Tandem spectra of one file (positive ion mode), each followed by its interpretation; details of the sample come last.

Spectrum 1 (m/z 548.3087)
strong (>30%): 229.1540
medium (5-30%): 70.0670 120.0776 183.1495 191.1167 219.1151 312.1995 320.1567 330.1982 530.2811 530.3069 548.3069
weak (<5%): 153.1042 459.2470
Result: Ion formula probably C27H42N5O7+. Estimated probability 0.51. It comes off at 749 s.
Peak assignments: 548.3069 precursor; 330.1982 C10H28N5O7+; 320.1567 C11H22N5O6+; 191.1167 C9H13N5+•; 183.1495 C10H19N2O+; 120.0776 C3H10N3O2+

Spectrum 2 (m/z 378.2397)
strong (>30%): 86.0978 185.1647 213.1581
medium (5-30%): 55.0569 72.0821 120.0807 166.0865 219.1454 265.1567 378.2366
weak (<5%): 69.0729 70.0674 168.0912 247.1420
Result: The ion is C20H32N3O4+. A better scan would help confirm this. It comes off at 751 s.

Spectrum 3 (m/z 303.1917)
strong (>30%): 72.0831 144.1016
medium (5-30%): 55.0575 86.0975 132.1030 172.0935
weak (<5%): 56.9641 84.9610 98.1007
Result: Ion C14H27N2O5+, likely [M+H]+ of C14H26N2O5; structure open. A better scan would help confirm this. Estimated probability 0.85. It comes off at 752 s.
Peak assignments: 144.1016 C7H14NO2+; 132.1030 C6H14NO2+; 86.0975 C5H12N+

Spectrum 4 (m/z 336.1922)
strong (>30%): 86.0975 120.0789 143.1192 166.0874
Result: The ion is C17H26N3O4+. A better scan would help confirm this. Estimated probability 0.98. It comes off at 752 s.
Peak assignments: 166.0874 C9H12NO2+; 86.0975 C5H12N+

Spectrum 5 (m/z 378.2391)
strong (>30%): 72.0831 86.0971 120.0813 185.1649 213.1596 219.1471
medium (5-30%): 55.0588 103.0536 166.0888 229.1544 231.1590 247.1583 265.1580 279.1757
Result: Tentatively Val-Ile-Phe, CCC(C)C(NC(=O)C(N)C(C)C)C(=O)NC(Cc1ccccc1)C(=O)O or a related isomer (C20H31N3O4, [M+H]+). Estimated probability 0.52. It comes off at 753 s.
Peak assignments: 231.1590 C12H23O4+; 229.1544 C11H21N2O3+; 213.1596 C11H21N2O2+; 185.1649 C10H21N2O+; 120.0813 C8H10N+; 103.0536 C8H7+; 86.0971 C5H12N+
Ranked candidates for C20H31N3O4 [M+H]+: 19% Val-Leu-Phe, CC(C)CC(NC(=O)C(N)C(C)C)C(=O)NC(Cc1ccccc1)C(=O)O; 8% Val-Ile-Phe, CCC(C)C(NC(=O)C(N)C(C)C)C(=O)NC(Cc1ccccc1)C(=O)O; 73% something else

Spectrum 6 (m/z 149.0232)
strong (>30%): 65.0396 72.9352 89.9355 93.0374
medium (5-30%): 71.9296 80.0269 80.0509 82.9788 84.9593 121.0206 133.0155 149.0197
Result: Ion formula probably C8H5O3+. Much of the strong signal is not assigned to this ion. It comes off at 755 s.

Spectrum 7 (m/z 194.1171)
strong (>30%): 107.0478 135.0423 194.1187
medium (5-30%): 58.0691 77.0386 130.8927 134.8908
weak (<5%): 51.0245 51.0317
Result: Ion formula probably C11H16NO2+. The call may need more than this one scan. It comes off at 756 s.

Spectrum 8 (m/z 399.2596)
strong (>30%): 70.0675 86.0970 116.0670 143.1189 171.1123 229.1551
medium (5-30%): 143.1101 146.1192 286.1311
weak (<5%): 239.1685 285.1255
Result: Tentatively Ile-Gly-Leu-Pro, CCC(C)C(N)C(=O)NCC(=O)NC(CC(C)C)C(=O)N1CCCC1C(=O)O or a related isomer (C19H34N4O5, [M+H]+). Estimated probability 0.51. It comes off at 756 s.
Peak assignments: 229.1551 C11H21N2O3+; 171.1123 C8H15N2O2+; 143.1189 C7H15N2O+; 86.0970 C5H12N+

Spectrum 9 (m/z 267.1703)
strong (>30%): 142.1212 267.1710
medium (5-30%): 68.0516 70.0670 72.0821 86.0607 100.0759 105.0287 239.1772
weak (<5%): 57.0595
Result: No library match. No formula scored well. Low-mass fragments fit 100.0759 C5H10NO+, 86.0607 C4H8NO+. It comes off at 759 s.

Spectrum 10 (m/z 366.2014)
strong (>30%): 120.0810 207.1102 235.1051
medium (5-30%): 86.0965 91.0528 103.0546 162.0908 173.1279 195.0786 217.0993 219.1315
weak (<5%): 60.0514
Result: Ion C18H28N3O5+, likely [M+H]+ of C18H27N3O5; structure open. Class: Polypeptides. Estimated probability 0.97. It comes off at 760 s.
Peak assignments: 173.1279 C8H17N2O2+; 162.0908 C10H12NO+; 120.0810 C8H10N+; 103.0546 C8H7+; 86.0965 C5H12N+
Ranked candidates for C18H27N3O5 [M+H]+: 30% Phe-Ser-Leu, CC(C)CC(NC(=O)C(CO)NC(=O)C(N)Cc1ccccc1)C(=O)O; 7% Phe-Ser-Ile, CCC(C)C(NC(=O)C(CO)NC(=O)C(N)Cc1ccccc1)C(=O)O; 63% something else

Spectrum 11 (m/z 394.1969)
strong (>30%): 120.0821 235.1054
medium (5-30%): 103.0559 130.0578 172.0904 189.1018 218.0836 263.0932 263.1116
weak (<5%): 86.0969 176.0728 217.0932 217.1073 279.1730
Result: Ion C19H28N3O6+, likely [M+H]+ of C19H27N3O6; structure open. A better scan would help confirm this. Estimated probability 0.93. It comes off at 771 s.
Peak assignments: 263.0932 C14H15O5+; 189.1018 C11H13N2O+
Ranked candidates for C19H27N3O6 [M+H]+: 30% Asp-Phe-Leu, CC(C)CC(NC(=O)C(Cc1ccccc1)NC(=O)C(N)CC(=O)O)C(=O)O; 16% Asp-Phe-Ile, CCC(C)C(NC(=O)C(Cc1ccccc1)NC(=O)C(N)CC(=O)O)C(=O)O; 54% something else

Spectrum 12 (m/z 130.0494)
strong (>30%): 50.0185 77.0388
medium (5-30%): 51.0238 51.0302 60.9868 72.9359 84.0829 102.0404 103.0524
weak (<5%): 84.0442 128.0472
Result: The ion is C5H8NO3+. Much of the strong signal is not assigned to this ion. It comes off at 774 s.

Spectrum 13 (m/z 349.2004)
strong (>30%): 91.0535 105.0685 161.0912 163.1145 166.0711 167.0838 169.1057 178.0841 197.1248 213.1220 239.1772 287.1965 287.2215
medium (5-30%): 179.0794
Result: Ion C20H29O5+, likely [M+H]+ of C20H28O5; structure open. Much of the strong signal is not assigned to this ion. It comes off at 774 s.

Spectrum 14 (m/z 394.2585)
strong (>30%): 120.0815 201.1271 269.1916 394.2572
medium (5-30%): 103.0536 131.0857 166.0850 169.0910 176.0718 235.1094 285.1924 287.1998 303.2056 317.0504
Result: Ion formula probably C22H36NO5+. Estimated probability 0.65. It comes off at 774 s.
Peak assignments: 394.2572 precursor; 287.1998 C19H27O2+; 269.1916 C19H25O+; 201.1271 C14H17O+; 176.0718 C10H10NO2+; 131.0857 C10H11+; 120.0815 C8H10N+; 103.0536 C8H7+

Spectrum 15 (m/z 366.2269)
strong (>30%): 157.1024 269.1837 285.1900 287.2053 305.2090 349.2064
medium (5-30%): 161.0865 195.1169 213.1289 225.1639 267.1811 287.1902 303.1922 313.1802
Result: Ion formula probably C20H32NO5+. Much of the strong signal is not assigned to this ion. It comes off at 775 s.

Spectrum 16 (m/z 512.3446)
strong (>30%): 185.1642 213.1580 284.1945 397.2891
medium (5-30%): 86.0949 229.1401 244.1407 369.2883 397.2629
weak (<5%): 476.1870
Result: Ion C25H46N5O6+, likely [M+H]+ of C25H45N5O6; structure open. Estimated probability 0.75. It comes off at 776 s.
Peak assignments: 284.1945 C9H26N5O5+; 244.1407 C9H18N5O3+

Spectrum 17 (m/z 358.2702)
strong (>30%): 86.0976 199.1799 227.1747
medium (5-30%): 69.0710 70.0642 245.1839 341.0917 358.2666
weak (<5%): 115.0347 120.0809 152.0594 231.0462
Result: The ion is C18H36N3O4+. A better scan would help confirm this. It comes off at 777 s.

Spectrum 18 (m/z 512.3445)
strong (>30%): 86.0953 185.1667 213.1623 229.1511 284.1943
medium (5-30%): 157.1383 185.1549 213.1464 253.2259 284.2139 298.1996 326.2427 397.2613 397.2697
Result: Ion formula probably C25H46N5O6+. Estimated probability 0.53. It comes off at 777 s.
Peak assignments: 397.2697 C21H37N2O5+; 326.2427 C17H32N3O3+; 298.1996 C14H26N4O3+•; 284.2139 C20H28O+•; 284.1943 C9H26N5O5+; 185.1549 C11H21O2+

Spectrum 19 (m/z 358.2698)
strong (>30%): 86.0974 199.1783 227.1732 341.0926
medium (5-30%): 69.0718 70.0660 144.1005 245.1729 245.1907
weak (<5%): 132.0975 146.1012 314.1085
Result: The ion is C18H36N3O4+. A better scan would help confirm this. It comes off at 778 s.

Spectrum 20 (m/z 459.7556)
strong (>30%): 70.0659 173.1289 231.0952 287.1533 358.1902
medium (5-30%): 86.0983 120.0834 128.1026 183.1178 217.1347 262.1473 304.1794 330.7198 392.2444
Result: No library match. No formula scored well. Low-mass fragments fit 173.1289 C8H17N2O2+, 70.0659 C4H8N+. It comes off at 778 s.

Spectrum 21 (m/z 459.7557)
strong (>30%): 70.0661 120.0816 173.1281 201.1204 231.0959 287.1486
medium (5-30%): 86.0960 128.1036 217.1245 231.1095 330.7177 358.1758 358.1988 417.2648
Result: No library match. No formula scored well. Low-mass fragments fit 120.0816 C8H10N+, 86.0960 C5H12N+, 70.0661 C4H8N+. It comes off at 779 s.

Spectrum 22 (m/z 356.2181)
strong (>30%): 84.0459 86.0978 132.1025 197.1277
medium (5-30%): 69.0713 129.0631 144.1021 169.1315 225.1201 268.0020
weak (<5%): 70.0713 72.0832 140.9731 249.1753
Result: Ion formula probably C17H30N3O5+. Another ion of the same compound would help confirm this. It comes off at 781 s.

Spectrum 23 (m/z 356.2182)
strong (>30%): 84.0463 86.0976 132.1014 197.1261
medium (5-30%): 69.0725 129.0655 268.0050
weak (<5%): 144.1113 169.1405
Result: Ion formula probably C17H30N3O5+. Another ion of the same compound would help confirm this. Estimated probability 0.60. It comes off at 782 s.
Peak assignments: 132.1014 C6H14NO2+; 129.0655 C5H9N2O2+; 86.0976 C5H12N+

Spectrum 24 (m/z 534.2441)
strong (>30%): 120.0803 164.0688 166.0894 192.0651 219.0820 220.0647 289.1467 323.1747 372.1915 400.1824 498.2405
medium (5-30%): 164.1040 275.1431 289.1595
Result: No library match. No formula scored well. Precursor loses C6H10O5 to 372.1915. Low-mass fragments fit 120.0803 C8H10N+. It comes off at 783 s.

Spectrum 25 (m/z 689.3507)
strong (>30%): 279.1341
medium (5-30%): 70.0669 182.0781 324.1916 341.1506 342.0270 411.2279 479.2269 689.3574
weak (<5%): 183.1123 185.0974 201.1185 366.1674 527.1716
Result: Ion formula probably C33H49N6O10+. Estimated probability 0.72. It comes off at 783 s.
Peak assignments: 689.3574 precursor; 411.2279 C24H31N2O4+; 324.1916 C16H26N3O4+; 279.1341 C14H19N2O4+; 182.0781 C4H12N3O5+
Ranked candidates for C33H48N6O10 [M+H]+: 13% CCC(C)C(NC(=O)C1CCCN1C(=O)C(CCC(=O)O)NC(=O)C(C)N)C(=O)N1CCCC1C(=O)NC(Cc1ccc(O)cc1)C(=O)O; 4% CC(C)C(N)C(=O)NC(CCC(=O)O)C(=O)N1CCCC1C(=O)NC(C)(C)C(=O)N1CCCC1C(=O)NC(Cc1ccc(O)cc1)C(=O)O; 83% something else

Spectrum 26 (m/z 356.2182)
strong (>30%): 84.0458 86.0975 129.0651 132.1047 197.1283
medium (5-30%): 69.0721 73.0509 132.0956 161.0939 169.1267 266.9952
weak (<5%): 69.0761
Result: Ion formula probably C17H30N3O5+. Another ion of the same compound would help confirm this. Estimated probability 0.59. It comes off at 783 s.
Peak assignments: 197.1283 C10H17N2O2+; 129.0651 C5H9N2O2+; 86.0975 C5H12N+

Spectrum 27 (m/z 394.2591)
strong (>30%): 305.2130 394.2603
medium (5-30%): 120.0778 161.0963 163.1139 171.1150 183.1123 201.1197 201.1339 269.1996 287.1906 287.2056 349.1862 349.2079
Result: Ion formula probably C22H36NO5+. It comes off at 784 s.

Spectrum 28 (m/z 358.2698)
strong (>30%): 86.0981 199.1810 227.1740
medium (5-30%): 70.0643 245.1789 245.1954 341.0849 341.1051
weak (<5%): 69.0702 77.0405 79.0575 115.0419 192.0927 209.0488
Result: The ion is C18H36N3O4+. A better scan would help confirm this. Much of the strong signal is not assigned to this ion. It comes off at 787 s.

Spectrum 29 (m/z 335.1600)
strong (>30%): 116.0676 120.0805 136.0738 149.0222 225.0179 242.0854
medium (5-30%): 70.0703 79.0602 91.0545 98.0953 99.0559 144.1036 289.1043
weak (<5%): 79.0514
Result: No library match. No formula scored well. Low-mass fragments fit 120.0805 C8H10N+, 99.0559 C4H7N2O+, 91.0545 C7H7+. It comes off at 790 s.

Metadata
Source given for the study: vinegar
MS platform: Agilent 5977B,  TripleTOF5600
Sample metadata: material: commercial vinegar
Title: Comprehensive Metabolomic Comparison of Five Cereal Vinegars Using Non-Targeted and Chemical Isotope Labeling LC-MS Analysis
Tags: GC-MS, LC-MS
